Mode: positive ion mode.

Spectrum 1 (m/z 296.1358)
164.0932 = 100 C7H10N5+; 296.1361 = 32 precursor; 120.0815 = 21 C8H10N+; 165.0938 = 13; 245.0836 = 10; 291.0820 = 7; 86.0987 = 7; 149.0685 = 6; 84.9556 = 6; 121.0542 = 5; 130.1016 = 5; 90.0571 = 4; 227.0709 = 4; 141.0911 = 4; 158.0901 = 4; 120.9782 = 4; 231.0699 = 4; 281.0811 = 4; 86.0597 = 3; 129.1002 = 3; 143.0031 = 3; 211.0390 = 3; 255.1406 = 3; 109.1034 = 3; 131.0746 = 3; 290.0786 = 3; 83.0491 = 3; 137.0631 = 3
ID: [M+H]+ of C12H17N5O4; a weak lead is N6,N6-Dimethyladenosine, CN(C)c1ncnc2c1ncn2C1OC(CO)C(O)C1O or something close to it. Likely class: Purine nucleosides. tR 61 s.
Structure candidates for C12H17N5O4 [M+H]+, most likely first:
- N6,N6-Dimethyladenosine, CN(C)c1ncnc2c1ncn2C1OC(CO)C(O)C1O, p=34%
- 2-[6-(dimethylamino)purin-9-yl]oxane-3,4,5-triol, CN(C)c1ncnc2c1ncn2C1OCC(O)C(O)C1O, p=4%
- something else, p=62%

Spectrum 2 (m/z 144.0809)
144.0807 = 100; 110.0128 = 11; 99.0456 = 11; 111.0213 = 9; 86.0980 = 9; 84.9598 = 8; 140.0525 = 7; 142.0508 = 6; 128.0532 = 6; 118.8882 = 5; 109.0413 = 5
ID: Tentative composition C10H10N+. This scan alone may not settle the call. tR 64 s.

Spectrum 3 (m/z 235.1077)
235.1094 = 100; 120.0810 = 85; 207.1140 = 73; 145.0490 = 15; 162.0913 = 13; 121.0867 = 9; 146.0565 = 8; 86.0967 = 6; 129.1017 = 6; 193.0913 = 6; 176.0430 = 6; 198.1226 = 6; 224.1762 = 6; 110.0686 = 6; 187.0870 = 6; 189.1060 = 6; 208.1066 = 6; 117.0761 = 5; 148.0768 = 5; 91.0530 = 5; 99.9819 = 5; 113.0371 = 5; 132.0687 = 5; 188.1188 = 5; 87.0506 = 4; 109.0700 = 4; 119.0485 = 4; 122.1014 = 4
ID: By mass alone: 120.0810 C8H10N+, 86.0967 C5H12N+. tR 62 s.

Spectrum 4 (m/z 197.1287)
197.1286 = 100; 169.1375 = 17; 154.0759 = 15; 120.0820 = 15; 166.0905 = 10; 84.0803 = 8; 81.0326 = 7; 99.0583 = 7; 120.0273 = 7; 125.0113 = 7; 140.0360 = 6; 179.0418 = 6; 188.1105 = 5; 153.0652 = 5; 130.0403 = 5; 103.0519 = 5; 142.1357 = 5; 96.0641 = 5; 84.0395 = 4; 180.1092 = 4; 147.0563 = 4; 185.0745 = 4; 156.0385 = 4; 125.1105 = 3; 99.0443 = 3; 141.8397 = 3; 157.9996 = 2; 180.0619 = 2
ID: The ion is C10H17N2O2+. This scan alone may not settle the call. tR 62 s.

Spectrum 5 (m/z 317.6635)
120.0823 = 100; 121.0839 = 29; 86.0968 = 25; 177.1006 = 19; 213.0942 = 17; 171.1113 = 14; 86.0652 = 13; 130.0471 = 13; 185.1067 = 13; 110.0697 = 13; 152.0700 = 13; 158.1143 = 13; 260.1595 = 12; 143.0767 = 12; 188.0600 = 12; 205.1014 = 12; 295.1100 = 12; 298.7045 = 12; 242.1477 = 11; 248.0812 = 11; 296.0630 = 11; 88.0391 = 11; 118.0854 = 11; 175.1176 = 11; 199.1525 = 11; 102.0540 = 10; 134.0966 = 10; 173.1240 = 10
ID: By mass alone: 102.0540 C4H8NO2+, 88.0391 C3H6NO2+, 86.0968 C5H12N+. tR 60 s.

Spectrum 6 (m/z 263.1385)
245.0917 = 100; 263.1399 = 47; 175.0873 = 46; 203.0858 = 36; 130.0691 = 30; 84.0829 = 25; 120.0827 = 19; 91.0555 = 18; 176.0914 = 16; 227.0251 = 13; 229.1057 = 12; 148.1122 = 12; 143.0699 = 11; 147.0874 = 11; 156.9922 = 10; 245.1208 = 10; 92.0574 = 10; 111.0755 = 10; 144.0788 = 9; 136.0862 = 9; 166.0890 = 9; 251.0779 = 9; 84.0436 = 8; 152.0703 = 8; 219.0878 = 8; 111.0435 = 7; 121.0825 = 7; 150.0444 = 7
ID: Tentative composition C14H19N2O3+. Much of the strong signal is not assigned to this ion. tR 63 s.

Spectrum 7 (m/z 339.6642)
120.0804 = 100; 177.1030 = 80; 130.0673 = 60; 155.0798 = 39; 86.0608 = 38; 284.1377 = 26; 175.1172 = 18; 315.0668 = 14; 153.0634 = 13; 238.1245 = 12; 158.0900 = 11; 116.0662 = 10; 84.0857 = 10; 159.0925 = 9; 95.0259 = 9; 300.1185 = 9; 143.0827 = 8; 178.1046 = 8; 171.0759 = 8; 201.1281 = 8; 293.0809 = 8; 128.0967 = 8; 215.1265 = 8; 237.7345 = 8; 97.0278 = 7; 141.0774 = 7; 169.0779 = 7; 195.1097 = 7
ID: By mass alone: 120.0804 C8H10N+, 86.0608 C4H8NO+. tR 55 s.

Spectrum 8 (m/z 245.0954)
197.0917 = 100 C9H13N2O3+; 141.0670 = 29; 198.0989 = 11 C9H14N2O3+•; 245.0942 = 9 precursor; 181.1308 = 7; 86.0597 = 5 C4H8NO+; 162.1257 = 4; 126.0580 = 4; 199.1039 = 4; 130.0617 = 4; 200.9991 = 4; 227.1330 = 4; 233.0645 = 3; 237.1327 = 3; 105.0694 = 3; 115.0743 = 3; 127.0205 = 3; 198.0216 = 3; 121.0724 = 3; 232.1058 = 3; 238.9837 = 3; 120.0810 = 3; 181.0927 = 3; 142.0735 = 3; 156.0773 = 3; 136.0120 = 3; 137.0703 = 3; 178.9520 = 3
ID: Likely formula C10H16N2O3S ([M+H]+, ion C10H17N2O3S+). This scan alone may not settle the call. tR 56 s.
Structure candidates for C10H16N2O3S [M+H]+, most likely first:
- CSCCC1NC(=O)C2CC(O)CN2C1=O, p=39%
- CSCCC1N=C(O)C2CCC(O)N2C1=O (in silico), p=6%
- CSCCC1NC(=O)C2C(O)CCN2C1=O (in silico), p=3%
- something else, p=52%

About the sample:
Study organism: Homo sapiens
Mass spectrometer: maXis
Setting: anaerobic
Strain: Prevotella bivia DNF00188
Extract: SPE, 100% methanol elution
Material: culture supernatant
Method: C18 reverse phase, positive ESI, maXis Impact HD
Medium: reinforced clostridial medium
Study: HMP cultures full set
